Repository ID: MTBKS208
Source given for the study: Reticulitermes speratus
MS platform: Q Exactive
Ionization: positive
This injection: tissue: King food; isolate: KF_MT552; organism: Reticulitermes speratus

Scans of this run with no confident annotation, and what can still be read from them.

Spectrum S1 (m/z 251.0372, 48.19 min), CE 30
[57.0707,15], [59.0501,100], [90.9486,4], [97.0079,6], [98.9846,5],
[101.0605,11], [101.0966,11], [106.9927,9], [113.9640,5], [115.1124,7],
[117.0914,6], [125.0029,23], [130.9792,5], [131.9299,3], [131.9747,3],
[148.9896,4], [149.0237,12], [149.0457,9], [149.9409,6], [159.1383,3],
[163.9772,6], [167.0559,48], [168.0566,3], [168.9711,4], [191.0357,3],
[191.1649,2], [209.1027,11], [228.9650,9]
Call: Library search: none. No confident formula. The spectrum may be mixed.

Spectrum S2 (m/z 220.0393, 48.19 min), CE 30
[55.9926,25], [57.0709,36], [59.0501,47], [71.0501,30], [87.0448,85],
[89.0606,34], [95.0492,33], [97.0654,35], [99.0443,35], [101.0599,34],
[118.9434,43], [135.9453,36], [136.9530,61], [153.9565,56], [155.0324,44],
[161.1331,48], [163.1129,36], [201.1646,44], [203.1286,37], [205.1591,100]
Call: Likely iron adduct ion: FeC7H16O4+. A better scan would help confirm this. Estimated probability 0.71.

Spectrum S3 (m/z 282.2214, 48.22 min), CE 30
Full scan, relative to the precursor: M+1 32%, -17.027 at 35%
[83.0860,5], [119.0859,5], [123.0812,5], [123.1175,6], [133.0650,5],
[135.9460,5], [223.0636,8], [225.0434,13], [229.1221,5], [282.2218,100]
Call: Reads as siloxane background ion. A better scan would help confirm this. Estimated probability 0.93.
